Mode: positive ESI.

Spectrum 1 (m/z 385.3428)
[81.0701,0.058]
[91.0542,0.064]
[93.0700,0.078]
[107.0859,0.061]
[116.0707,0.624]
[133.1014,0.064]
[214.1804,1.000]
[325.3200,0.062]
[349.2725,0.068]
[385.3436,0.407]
Formula candidates: C22H45N2O3+ (score 0.74, explains 92%). The first would be C22H44N2O3 as [M+H]+. If C22H45N2O3+: fragments: 214.1804 C12H24NO2+, 133.1014 C10H13+, 116.0707 C5H10NO2+, 107.0859 C8H11+, 93.0700 C7H9+, 91.0542 C7H7+, 81.0701 C6H9+. It comes off at 9.0 min.

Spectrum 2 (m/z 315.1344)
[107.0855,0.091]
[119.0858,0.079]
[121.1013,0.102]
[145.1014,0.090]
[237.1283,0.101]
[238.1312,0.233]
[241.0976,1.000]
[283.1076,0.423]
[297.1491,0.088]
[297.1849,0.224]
C17H19N2O4+; most likely C17H18N2O4 as [M+H]+. No structure assigned. It comes off at 9.0 min.
Peaks:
  107.0855: C8H11+
  119.0858: C9H11+
  121.1013: C9H13+
  145.1014: C11H13+
  241.0976: C14H13N2O2+ (loss of C3H6O2)
  283.1076: C16H15N2O3+ (loss of CH4O)

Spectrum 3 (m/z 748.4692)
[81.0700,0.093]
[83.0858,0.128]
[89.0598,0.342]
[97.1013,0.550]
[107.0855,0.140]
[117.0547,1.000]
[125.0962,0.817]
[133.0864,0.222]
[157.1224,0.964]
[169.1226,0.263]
Ion formula probably C34H70NO16+. The call may need more than this one scan. It comes off at 9.0 min.
Peaks:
  81.0700: C6H9+
  83.0858: C6H11+
  89.0598: C4H9O2+
  97.1013: C7H13+
  107.0855: C8H11+
  117.0547: C5H9O3+
  125.0962: C8H13O+
  133.0864: C6H13O3+
  157.1224: C9H17O2+
  169.1226: C10H17O2+

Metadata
Source given for the study: Ocean Environmental Samples
MS platform: Q Exactive
Sample: method: Q Exactive
Study: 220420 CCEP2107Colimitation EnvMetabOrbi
Tags: Ocean
MassIVE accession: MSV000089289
